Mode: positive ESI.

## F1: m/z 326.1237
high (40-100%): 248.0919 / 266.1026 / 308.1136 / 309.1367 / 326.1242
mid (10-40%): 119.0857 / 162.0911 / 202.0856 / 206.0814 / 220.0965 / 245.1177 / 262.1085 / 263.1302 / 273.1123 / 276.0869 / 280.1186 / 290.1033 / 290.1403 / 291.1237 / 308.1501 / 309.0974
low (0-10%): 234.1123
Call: [M+H]+ of C15H19NO7; a weak lead is O=C(O)CCCC(NC(Cc1ccc(O)cc1)C(=O)O)C(=O)O or something close to it. Retention 4.0 min.
Peak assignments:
- m/z 326.1242 precursor
- m/z 309.0974 C15H17O7+ (NH3 lost)
- m/z 308.1136 C15H18NO6+ (H2O lost)
- m/z 290.1033 C15H16NO5+ (2 H2O lost)
- m/z 280.1186 C14H18NO5+ (CH2O2 lost)
- m/z 276.0869 C14H14NO5+ (CH6O2 lost)
- m/z 266.1026 C13H16NO5+ (C2H4O2 lost)
- m/z 262.1085 C14H16NO4+ (CH2O2 + H2O lost)
- m/z 248.0919 C13H14NO4+ (C2H6O3 lost)
- m/z 234.1123 C13H16NO3+ (C2H4O4 lost)
- m/z 220.0965 C12H14NO3+ (C3H6O4 lost)
- m/z 206.0814 C11H12NO3+ (C4H8O4 lost)
- m/z 202.0856 C12H12NO2+ (C3H8O5 lost)
- m/z 162.0911 C10H12NO+ (C5H8O6 lost)
- m/z 119.0857 C9H11+
Candidates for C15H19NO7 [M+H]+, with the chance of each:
- O=C(O)CCCC(NC(Cc1ccc(O)cc1)C(=O)O)C(=O)O: 0.29
- CC(=O)OC(C)C(NC(Cc1ccc(O)cc1)C(=O)O)C(=O)O: 0.18
- other: 0.53

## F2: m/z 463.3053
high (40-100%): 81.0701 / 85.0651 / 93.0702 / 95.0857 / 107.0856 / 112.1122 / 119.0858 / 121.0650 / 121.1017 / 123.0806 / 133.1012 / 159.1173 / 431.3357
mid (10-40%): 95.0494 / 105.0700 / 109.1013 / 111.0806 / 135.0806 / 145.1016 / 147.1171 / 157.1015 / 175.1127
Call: Ion formula probably C27H43O6+. Retention 8.0 min.
Peak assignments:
- m/z 175.1127 C12H15O+
- m/z 159.1173 C12H15+
- m/z 157.1015 C12H13+
- m/z 147.1171 C11H15+
- m/z 135.0806 C9H11O+
- m/z 123.0806 C8H11O+
- m/z 121.1017 C9H13+
- m/z 121.0650 C8H9O+
- m/z 119.0858 C9H11+
- m/z 111.0806 C7H11O+
- m/z 109.1013 C8H13+
- m/z 107.0856 C8H11+
- m/z 105.0700 C8H9+
- m/z 95.0857 C7H11+
- m/z 95.0494 C6H7O+
- m/z 93.0702 C7H9+
- m/z 85.0651 C5H9O+
- m/z 81.0701 C6H9+

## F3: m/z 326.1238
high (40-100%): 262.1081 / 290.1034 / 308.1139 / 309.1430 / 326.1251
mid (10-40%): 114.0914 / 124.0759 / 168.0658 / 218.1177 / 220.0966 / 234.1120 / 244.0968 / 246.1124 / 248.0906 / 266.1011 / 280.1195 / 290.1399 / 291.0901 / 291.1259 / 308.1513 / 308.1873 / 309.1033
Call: Ion C15H20NO7+, likely [M+H]+ of C15H19NO7; structure open. Retention 2.7 min.
Peak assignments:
- m/z 326.1251 precursor
- m/z 308.1139 C15H18NO6+ (H2O lost)
- m/z 290.1034 C15H16NO5+ (2 H2O lost)
- m/z 262.1081 C14H16NO4+ (CH2O2 + H2O lost)
- m/z 246.1124 C14H16NO3+ (CH4O4 lost)
- m/z 244.0968 C14H14NO3+ (CH6O4 lost)
- m/z 234.1120 C13H16NO3+ (C2H4O4 lost)
- m/z 220.0966 C12H14NO3+ (C3H6O4 lost)
- m/z 218.1177 C13H16NO2+ (C2H4O5 lost)
- m/z 168.0658 C8H10NO3+ (C7H10O4 lost)
- m/z 124.0759 C7H10NO+
- m/z 114.0914 C6H12NO+

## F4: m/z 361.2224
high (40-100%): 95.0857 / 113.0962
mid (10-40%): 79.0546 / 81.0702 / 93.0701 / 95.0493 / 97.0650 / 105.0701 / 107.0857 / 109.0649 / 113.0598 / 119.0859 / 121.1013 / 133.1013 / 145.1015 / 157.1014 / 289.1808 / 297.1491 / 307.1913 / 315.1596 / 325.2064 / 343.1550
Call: Ion C18H33O7+, likely [M+H]+ of C18H32O7; structure open. Retention 6.0 min.
Peak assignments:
- m/z 307.1913 C18H27O4+ (3 H2O lost)
- m/z 289.1808 C18H25O3+ (H8O4 lost)
- m/z 157.1014 C12H13+
- m/z 121.1013 C9H13+
- m/z 119.0859 C9H11+
- m/z 113.0962 C7H13O+
- m/z 113.0598 C6H9O2+
- m/z 109.0649 C7H9O+
- m/z 107.0857 C8H11+
- m/z 105.0701 C8H9+
- m/z 97.0650 C6H9O+
- m/z 95.0857 C7H11+
- m/z 95.0493 C6H7O+
- m/z 93.0701 C7H9+
- m/z 81.0702 C6H9+
- m/z 79.0546 C6H7+

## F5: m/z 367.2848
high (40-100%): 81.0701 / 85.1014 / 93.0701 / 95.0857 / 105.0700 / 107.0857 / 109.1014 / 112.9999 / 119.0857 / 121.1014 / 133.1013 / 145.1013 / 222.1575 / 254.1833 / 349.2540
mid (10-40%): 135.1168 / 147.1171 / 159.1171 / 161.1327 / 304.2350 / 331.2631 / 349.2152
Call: Ion formula probably C22H39O4+. Retention 10.3 min.
Peak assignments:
- m/z 331.2631 C22H35O2+ (2 H2O lost)
- m/z 161.1327 C12H17+
- m/z 159.1171 C12H15+
- m/z 147.1171 C11H15+
- m/z 135.1168 C10H15+
- m/z 121.1014 C9H13+
- m/z 119.0857 C9H11+
- m/z 109.1014 C8H13+
- m/z 107.0857 C8H11+
- m/z 105.0700 C8H9+
- m/z 95.0857 C7H11+
- m/z 93.0701 C7H9+
- m/z 85.1014 C6H13+
- m/z 81.0701 C6H9+

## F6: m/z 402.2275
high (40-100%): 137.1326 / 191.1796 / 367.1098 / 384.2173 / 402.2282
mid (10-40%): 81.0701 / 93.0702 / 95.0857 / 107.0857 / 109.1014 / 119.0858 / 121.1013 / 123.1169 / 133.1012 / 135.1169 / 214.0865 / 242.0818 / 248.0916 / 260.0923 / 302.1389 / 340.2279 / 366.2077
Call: Ion C23H32NO5+, likely [M+H]+ of C23H31NO5; structure open. Retention 10.0 min.
Peak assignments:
- m/z 402.2282 precursor
- m/z 384.2173 C23H30NO4+ (H2O lost)
- m/z 366.2077 C23H28NO3+ (2 H2O lost)
- m/z 340.2279 C22H30NO2+ (CH2O3 lost)
- m/z 302.1389 C17H20NO4+ (C6H12O lost)
- m/z 260.0923 C14H14NO4+ (C9H18O lost)
- m/z 248.0916 C13H14NO4+ (C10H18O lost)
- m/z 242.0818 C14H12NO3+ (C9H20O2 lost)
- m/z 214.0865 C13H12NO2+ (C10H20O3 lost)
- m/z 191.1796 C14H23+
- m/z 137.1326 C10H17+
- m/z 135.1169 C10H15+
- m/z 123.1169 C9H15+
- m/z 121.1013 C9H13+
- m/z 119.0858 C9H11+
- m/z 109.1014 C8H13+
- m/z 107.0857 C8H11+
- m/z 95.0857 C7H11+
- m/z 93.0702 C7H9+
- m/z 81.0701 C6H9+

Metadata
Source given for the study: environmental samples
Instrument: Q Exactive
Study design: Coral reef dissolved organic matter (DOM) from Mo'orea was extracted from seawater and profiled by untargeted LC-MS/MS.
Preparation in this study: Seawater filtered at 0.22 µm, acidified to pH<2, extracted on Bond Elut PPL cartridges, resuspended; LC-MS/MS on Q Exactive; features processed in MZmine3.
Method: Q Exactive LC-MS/MS, PPL extract
Material: seawater DOM (PPL extract)
Setting: coral reef, Mo'orea
Project: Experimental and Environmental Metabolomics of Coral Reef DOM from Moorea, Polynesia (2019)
